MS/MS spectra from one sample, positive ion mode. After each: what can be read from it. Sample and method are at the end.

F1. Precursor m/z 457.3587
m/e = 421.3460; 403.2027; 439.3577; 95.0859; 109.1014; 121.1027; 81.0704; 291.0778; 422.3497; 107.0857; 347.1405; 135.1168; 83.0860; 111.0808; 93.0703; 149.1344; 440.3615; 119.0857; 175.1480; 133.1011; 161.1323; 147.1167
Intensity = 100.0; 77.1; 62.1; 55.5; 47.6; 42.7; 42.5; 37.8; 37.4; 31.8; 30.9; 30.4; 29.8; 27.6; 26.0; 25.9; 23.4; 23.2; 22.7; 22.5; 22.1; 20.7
Fragments with one fitting formula: 161.1323 C12H17+, 147.1167 C11H15+, 135.1168 C10H15+, 119.0857 C9H11+, 111.0808 C7H11O+, 109.1014 C8H13+, 107.0857 C8H11+, 95.0859 C7H11+, 93.0703 C7H9+, 83.0860 C6H11+, 81.0704 C6H9+. No confident formula. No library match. tR 5.8 min.

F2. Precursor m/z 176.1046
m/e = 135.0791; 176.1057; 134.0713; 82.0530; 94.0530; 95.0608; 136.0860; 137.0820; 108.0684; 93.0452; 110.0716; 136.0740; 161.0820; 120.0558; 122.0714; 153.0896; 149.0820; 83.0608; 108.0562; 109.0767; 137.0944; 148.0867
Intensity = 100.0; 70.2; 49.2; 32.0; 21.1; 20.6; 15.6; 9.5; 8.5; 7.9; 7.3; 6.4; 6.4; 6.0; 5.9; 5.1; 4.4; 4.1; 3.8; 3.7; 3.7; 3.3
Fragments with one fitting formula: 161.0820 C8H9N4+, 137.0820 C6H9N4+, 134.0713 C7H8N3+, 120.0558 C6H6N3+. No confident formula. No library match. tR 5.8 min.

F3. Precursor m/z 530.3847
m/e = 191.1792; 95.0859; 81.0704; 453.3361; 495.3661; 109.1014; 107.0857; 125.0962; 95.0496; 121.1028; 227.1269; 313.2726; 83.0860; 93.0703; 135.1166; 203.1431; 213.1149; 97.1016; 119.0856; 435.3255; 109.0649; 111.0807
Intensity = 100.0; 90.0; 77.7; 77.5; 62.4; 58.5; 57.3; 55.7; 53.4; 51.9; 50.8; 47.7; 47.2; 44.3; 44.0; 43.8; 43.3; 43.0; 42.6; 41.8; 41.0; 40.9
ion = C14H23+; C7H11+; C6H9+; C30H45O3+ loss of C2H7NO2; -; C8H13+; C8H11+; -; C6H7O+; -; C12H19O4+; C19H37O3+; C6H11+; C7H9+; C10H15+; C14H19O+; C14H15NO+•; C7H13+; C9H11+; C30H43O2+ loss of C2H9NO3; C7H9O+; C7H11O+
Best ion formula, uncertain: C32H52NO5+. tR 5.8 min.

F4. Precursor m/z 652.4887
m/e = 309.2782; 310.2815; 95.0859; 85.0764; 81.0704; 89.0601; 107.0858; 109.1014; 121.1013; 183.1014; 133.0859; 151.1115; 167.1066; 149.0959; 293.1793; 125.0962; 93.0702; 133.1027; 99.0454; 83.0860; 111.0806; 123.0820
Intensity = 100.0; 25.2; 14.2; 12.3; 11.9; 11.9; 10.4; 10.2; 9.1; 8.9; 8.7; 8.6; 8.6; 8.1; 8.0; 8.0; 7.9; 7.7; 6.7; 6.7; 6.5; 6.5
Fragments with one fitting formula: 111.0806 C7H11O+, 109.1014 C8H13+, 107.0858 C8H11+, 95.0859 C7H11+, 93.0702 C7H9+, 89.0601 C4H9O2+, 85.0764 C4H9N2+, 83.0860 C6H11+, 81.0704 C6H9+. No confident formula. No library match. tR 5.8 min.

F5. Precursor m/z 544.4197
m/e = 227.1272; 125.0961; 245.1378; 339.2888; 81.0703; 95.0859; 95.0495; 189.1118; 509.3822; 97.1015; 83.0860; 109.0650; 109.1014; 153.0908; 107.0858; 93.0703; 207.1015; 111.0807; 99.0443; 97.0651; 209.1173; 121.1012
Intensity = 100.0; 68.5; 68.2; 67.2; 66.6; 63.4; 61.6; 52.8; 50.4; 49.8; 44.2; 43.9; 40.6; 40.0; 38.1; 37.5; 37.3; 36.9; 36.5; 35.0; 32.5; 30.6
ion = C12H19O4+; -; C12H21O5+; C21H39O3+; C6H9+; C7H11+; C6H7O+; C9H17O4+; C30H53O6+ loss of H2O + NH3; C7H13+; C6H11+; C7H9O+; C8H13+; -; C8H11+; C7H9+; C12H15O3+; C7H11O+; C5H7O2+; C6H9O+; C12H17O3+; -
Best ion formula, uncertain: C30H58NO7+. tR 5.8 min.

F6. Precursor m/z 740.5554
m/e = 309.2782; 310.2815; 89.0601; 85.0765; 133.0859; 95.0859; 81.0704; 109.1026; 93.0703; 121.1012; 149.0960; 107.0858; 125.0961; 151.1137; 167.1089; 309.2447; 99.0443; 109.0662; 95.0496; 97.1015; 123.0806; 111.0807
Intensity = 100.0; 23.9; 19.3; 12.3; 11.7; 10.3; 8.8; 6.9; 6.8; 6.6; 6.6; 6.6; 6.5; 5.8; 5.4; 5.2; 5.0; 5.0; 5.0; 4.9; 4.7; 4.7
ion = C20H37O2+; -; C4H9O2+; -; -; C7H11+; C6H9+; -; C7H9+; -; -; C8H11+; -; -; -; -; C5H7O2+; -; C6H7O+; C7H13+; -; C7H11O+
Best ion formula, uncertain: C38H78NO12+. A better scan would help confirm this. tR 5.9 min.
Candidates for C38H74O12 [M+NH4]+, with the chance of each: CCCCCCCCC=CCCCCCCCC(=O)OCCOCCOCCOCCOCCOCCOCCOCCOCCOCCO (in silico) 12%; none of these 88%

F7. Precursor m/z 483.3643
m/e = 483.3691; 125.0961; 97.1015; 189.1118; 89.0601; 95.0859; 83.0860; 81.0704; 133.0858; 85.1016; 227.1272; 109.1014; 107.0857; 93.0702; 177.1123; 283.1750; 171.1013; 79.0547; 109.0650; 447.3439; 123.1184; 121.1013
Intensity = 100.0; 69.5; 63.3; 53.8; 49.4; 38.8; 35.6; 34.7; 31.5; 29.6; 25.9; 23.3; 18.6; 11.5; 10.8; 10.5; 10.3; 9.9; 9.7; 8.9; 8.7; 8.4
Neutral losses: 2 H2O to 447.3439. Fragments with one fitting formula: 109.1014 C8H13+, 109.0650 C7H9O+, 107.0857 C8H11+, 97.1015 C7H13+, 95.0859 C7H11+, 93.0702 C7H9+, 89.0601 C4H9O2+, 85.1016 C6H13+, 83.0860 C6H11+, 81.0704 C6H9+, 79.0547 C6H7+. Possible markers: 89.0601 (polyethylene glycol unit). No confident formula. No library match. tR 5.9 min.

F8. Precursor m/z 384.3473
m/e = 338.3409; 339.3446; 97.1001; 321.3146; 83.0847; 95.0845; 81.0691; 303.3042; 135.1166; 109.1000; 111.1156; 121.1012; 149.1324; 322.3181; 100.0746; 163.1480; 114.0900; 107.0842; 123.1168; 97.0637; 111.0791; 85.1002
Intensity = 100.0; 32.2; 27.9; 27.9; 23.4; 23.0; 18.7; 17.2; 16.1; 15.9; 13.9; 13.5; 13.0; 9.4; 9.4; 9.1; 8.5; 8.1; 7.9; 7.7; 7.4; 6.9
ion = C22H44NO+ loss of CH2O2; -; -; C22H41O+ loss of CH5NO2; C6H11+; -; C6H9+; C22H39+ loss of CH7NO3; C10H15+; -; -; -; C11H17+; -; -; C12H19+; -; -; C9H15+; -; -; C6H13+
C23H46NO3+; most likely C23H45NO3 as [M+H]+. No structure assigned. A better scan would help confirm this. tR 5.9 min.
Candidates for C23H45NO3 [M+H]+, with the chance of each: 23-amino-23-oxotricosanoic acid, NC(=O)CCCCCCCCCCCCCCCCCCCCCC(=O)O 13%; none of these 87%

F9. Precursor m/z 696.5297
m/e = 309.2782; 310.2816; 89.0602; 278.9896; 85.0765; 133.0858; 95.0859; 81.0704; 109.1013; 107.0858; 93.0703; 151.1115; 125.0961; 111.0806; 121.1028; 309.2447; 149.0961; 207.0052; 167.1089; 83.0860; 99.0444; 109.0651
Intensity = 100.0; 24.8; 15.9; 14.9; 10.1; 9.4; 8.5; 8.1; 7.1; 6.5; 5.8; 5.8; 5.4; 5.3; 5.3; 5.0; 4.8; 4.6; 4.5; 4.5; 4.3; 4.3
Fragments with one fitting formula: 111.0806 C7H11O+, 109.1013 C8H13+, 107.0858 C8H11+, 95.0859 C7H11+, 93.0703 C7H9+, 89.0602 C4H9O2+, 85.0765 C4H9N2+, 81.0704 C6H9+. Possible markers: 89.0602 (polyethylene glycol unit). No confident formula. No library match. tR 5.9 min.

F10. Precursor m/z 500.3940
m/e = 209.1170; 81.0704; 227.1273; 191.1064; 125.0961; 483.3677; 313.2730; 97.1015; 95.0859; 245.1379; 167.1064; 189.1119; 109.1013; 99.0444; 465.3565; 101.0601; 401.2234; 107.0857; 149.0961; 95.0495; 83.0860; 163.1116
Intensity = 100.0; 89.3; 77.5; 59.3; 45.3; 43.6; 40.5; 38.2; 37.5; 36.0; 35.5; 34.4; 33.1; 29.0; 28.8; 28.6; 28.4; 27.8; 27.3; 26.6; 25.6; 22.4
ion = C12H17O3+; C6H9+; C12H19O4+; C12H15O2+; -; C28H51O6+ loss of NH3; C19H37O3+; C7H13+; C7H11+; C12H21O5+; C10H15O2+; C9H17O4+; C8H13+; C5H7O2+; C28H49O5+ loss of H2O + NH3; C5H9O2+; -; C8H11+; -; C6H7O+; C6H11+; C11H15O+
Best ion formula, uncertain: C28H54NO6+. A better scan would help confirm this. tR 5.9 min.

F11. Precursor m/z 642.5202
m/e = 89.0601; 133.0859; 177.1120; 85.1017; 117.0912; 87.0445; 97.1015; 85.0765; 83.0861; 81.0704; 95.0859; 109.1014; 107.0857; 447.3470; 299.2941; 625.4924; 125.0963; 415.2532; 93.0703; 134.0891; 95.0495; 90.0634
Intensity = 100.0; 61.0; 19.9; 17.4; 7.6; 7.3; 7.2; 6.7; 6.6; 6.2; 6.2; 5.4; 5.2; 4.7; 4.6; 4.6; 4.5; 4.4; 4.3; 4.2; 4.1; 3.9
Fragments with one fitting formula: 117.0912 C6H13O2+, 109.1014 C8H13+, 107.0857 C8H11+, 97.1015 C7H13+, 95.0859 C7H11+, 89.0601 C4H9O2+, 87.0445 C4H7O2+, 85.1017 C6H13+, 85.0765 C4H9N2+, 83.0861 C6H11+, 81.0704 C6H9+. Possible markers: 89.0601 (polyethylene glycol unit). No confident formula. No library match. tR 5.9 min.

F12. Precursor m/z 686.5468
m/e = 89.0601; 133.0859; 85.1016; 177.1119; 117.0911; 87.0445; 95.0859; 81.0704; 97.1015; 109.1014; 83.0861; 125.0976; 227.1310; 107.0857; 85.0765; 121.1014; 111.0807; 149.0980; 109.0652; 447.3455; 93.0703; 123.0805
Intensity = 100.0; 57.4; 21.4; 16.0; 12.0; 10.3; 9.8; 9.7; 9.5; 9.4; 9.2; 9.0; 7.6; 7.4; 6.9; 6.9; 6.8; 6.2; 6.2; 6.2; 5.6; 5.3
Fragments with one fitting formula: 117.0911 C6H13O2+, 111.0807 C7H11O+, 109.1014 C8H13+, 109.0652 C7H9O+, 107.0857 C8H11+, 97.1015 C7H13+, 95.0859 C7H11+, 93.0703 C7H9+, 89.0601 C4H9O2+, 87.0445 C4H7O2+, 85.1016 C6H13+, 85.0765 C4H9N2+, 83.0861 C6H11+, 81.0704 C6H9+. Possible markers: 89.0601 (polyethylene glycol unit). No confident formula. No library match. tR 5.9 min.

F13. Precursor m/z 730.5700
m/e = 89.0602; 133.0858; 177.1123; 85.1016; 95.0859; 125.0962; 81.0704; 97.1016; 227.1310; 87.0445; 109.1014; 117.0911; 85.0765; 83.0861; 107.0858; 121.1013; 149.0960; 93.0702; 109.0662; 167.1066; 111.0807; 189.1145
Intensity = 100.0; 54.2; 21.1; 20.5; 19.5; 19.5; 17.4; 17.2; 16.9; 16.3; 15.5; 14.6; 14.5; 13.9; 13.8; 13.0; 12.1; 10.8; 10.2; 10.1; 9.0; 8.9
Fragments with one fitting formula: 117.0911 C6H13O2+, 111.0807 C7H11O+, 109.1014 C8H13+, 107.0858 C8H11+, 97.1016 C7H13+, 95.0859 C7H11+, 93.0702 C7H9+, 89.0602 C4H9O2+, 87.0445 C4H7O2+, 85.1016 C6H13+, 85.0765 C4H9N2+, 83.0861 C6H11+, 81.0704 C6H9+. Possible markers: 89.0602 (polyethylene glycol unit). No confident formula. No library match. tR 5.9 min.

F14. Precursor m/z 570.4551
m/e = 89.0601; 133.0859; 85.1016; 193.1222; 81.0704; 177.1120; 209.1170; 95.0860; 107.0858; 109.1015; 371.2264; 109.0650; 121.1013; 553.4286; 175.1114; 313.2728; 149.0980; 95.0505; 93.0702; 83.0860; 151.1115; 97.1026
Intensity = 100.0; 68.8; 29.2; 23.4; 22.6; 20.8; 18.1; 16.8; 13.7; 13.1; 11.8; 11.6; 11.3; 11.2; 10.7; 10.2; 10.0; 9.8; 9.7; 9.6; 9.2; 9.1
ion = C4H9O2+; -; C6H13+; C12H17O2+; C6H9+; C8H17O4+; C12H17O3+; C7H11+; C8H11+; C8H13+; C16H35O9+; C7H9O+; -; C29H61O9+ loss of NH3; C12H15O+; C19H37O3+; -; -; C7H9+; C6H11+; C10H15O+; -
C29H64NO9+; most likely C29H60O9 as [M+NH4]+. No structure assigned. Class: Organooxygen compounds. tR 5.9 min.
Candidates for C29H60O9 [M+NH4]+, with the chance of each: CCCCCCCCCCCCCOCCOCCOCCOCCOCCOCCOCCOCCO 18%; none of these 82%

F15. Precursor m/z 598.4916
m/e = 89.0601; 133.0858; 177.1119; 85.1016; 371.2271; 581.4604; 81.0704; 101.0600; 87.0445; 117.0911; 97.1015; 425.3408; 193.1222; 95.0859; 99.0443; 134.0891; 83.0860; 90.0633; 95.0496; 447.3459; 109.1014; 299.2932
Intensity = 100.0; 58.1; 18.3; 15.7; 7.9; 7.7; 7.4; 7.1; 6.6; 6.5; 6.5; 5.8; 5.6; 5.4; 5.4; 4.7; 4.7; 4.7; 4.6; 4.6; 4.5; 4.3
ion = -; -; -; C6H13+; C16H35O9+; C31H65O9+ loss of NH3; C6H9+; C5H9O2+; C4H7O2+; C6H13O2+; C7H13+; -; C12H17O2+; C7H11+; C5H7O2+; -; C6H11+; -; C6H7O+; -; C8H13+; C19H39O2+
[M+NH4]+ of C31H64O9; a weak lead is CCCCCCCCCCCCCCCOCCOCCOCCOCCOCCOCCOCCOCCO or something close to it. Class: Organooxygen compounds. tR 5.9 min.
Candidates for C31H64O9 [M+NH4]+, with the chance of each: CCCCCCCCCCCCCCCOCCOCCOCCOCCOCCOCCOCCOCCO 64%; none of these 36%

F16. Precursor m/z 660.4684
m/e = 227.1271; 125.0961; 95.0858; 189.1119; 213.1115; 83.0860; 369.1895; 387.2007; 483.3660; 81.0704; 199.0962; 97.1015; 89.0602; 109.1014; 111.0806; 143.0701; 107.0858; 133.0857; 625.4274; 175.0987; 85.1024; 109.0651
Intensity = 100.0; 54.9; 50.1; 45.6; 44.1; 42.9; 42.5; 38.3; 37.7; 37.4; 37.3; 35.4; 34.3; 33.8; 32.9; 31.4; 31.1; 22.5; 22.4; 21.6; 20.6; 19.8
ion = C12H19O4+; -; C7H11+; C9H17O4+; C11H17O4+; C6H11+; -; C19H31O8+; C28H51O6+; C6H9+; C10H15O4+; C7H13+; -; C8H13+; C7H11O+; C7H11O3+; C8H11+; -; -; C11H13NO+•; -; C7H9O+
Best ion formula, uncertain: C35H66NO10+. Class: Glycerolipids. A better scan would help confirm this. tR 5.9 min.

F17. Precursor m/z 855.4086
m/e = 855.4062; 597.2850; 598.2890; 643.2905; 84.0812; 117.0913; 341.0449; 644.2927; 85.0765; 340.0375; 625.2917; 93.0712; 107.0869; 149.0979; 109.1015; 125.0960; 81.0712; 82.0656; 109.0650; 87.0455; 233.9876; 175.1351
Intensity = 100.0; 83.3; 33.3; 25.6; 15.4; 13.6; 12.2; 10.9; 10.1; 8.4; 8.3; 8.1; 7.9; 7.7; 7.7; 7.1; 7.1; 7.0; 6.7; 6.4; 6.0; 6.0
Fragments with one fitting formula: 117.0913 C6H13O2+, 109.1015 C8H13+, 109.0650 C7H9O+, 85.0765 C4H9N2+, 84.0812 C5H10N+, 82.0656 C5H8N+. Possible markers: 84.0812 (lysine or pipecolate immonium). No confident formula. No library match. tR 5.9 min.

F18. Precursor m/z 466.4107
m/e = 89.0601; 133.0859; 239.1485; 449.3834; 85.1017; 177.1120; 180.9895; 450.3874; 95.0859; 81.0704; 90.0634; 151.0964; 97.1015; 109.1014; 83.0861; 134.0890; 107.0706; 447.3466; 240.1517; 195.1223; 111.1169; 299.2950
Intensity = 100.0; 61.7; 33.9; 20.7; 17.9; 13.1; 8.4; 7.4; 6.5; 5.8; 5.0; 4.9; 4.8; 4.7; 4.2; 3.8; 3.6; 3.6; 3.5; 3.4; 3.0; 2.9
ion = -; -; C10H23O6+; C25H53O6+ loss of NH3; C6H13+; -; -; -; C7H11+; C6H9+; -; C6H15O4+; C7H13+; C8H13+; C6H11+; -; -; -; -; -; -; -
[M+NH4]+ of C25H52O6; a weak lead is CCCCCCCCCCCCCCCOCCOCCOCCOCCOCCO or something close to it. Class: Organooxygen compounds. tR 5.9 min.
Candidates for C25H52O6 [M+NH4]+, with the chance of each: CCCCCCCCCCCCCCCOCCOCCOCCOCCOCCO 53%; none of these 47%

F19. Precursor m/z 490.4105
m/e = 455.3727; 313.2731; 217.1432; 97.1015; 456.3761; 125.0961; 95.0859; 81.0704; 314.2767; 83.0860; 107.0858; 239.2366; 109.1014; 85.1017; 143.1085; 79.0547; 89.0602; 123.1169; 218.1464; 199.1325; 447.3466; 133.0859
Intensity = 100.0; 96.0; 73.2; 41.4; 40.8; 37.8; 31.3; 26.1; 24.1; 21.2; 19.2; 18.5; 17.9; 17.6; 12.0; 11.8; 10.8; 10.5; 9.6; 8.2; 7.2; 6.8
ion = C27H51O5+ loss of H2O + NH3; C19H37O3+; C11H21O4+; C7H13+; -; -; C7H11+; C6H9+; -; C6H11+; C8H11+; C16H31O+; C8H13+; C6H13+; -; C6H7+; -; C9H15+; -; C11H19O3+; -; -
Best ion formula, uncertain: C27H56NO6+. tR 5.9 min.

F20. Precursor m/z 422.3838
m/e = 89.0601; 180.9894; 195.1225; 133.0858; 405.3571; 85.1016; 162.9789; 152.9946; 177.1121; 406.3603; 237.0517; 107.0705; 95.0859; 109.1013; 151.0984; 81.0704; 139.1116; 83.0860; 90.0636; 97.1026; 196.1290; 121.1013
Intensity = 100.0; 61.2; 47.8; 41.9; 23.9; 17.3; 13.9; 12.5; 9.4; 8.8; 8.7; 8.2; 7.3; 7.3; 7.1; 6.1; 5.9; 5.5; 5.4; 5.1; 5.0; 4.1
ion = -; -; C8H19O5+; -; C23H49O5+ loss of NH3; C6H13+; -; -; -; -; -; C4H11O3+; C7H11+; C8H13+; -; C6H9+; C9H15O+; C6H11+; -; -; -; -
[M+NH4]+ of C23H48O5; a weak lead is 2-[2-[2-(2-pentadecoxyethoxy)ethoxy]ethoxy]ethanol, CCCCCCCCCCCCCCCOCCOCCOCCOCCO or something close to it. tR 5.9 min.
Candidates for C23H48O5 [M+NH4]+, with the chance of each: 2-[2-[2-(2-pentadecoxyethoxy)ethoxy]ethoxy]ethanol, CCCCCCCCCCCCCCCOCCOCCOCCOCCO 42%; none of these 58%

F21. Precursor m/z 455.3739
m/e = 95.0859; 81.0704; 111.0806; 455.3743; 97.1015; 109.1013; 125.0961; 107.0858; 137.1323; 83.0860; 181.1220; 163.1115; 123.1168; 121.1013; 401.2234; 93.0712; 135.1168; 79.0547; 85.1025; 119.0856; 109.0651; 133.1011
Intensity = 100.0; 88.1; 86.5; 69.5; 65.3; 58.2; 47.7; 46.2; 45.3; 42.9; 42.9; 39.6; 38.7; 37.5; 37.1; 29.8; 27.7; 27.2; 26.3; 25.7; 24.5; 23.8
ion = C7H11+; C6H9+; C7H11O+; C27H51O5+ precursor; C7H13+; C8H13+; -; C8H11+; C10H17+; C6H11+; C11H17O2+; C11H15O+; C9H15+; -; -; -; C10H15+; C6H7+; -; C9H11+; C7H9O+; -
Best ion formula, uncertain: C27H51O5+. Another ion of the same compound would help confirm this. tR 5.9 min.

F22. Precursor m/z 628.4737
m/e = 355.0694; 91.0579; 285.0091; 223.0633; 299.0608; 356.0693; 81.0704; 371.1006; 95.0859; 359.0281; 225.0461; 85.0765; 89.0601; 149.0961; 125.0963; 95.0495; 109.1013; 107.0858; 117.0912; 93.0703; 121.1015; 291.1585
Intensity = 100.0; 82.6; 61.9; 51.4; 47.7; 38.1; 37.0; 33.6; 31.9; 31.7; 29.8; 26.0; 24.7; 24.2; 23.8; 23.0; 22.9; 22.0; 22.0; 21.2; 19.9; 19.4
Fragments with one fitting formula: 117.0912 C6H13O2+, 109.1013 C8H13+, 107.0858 C8H11+, 95.0859 C7H11+, 95.0495 C6H7O+, 93.0703 C7H9+, 89.0601 C4H9O2+, 85.0765 C4H9N2+, 81.0704 C6H9+. Possible markers: 89.0601 (polyethylene glycol unit). No confident formula. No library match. tR 5.9 min.

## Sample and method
Listed for the study as a whole: Homo sapiens, environmental samples
Instrument: Orbitrap (Q-Exactive)
Preparation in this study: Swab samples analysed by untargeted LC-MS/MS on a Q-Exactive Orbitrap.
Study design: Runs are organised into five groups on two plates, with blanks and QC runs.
Material: swab
MassIVE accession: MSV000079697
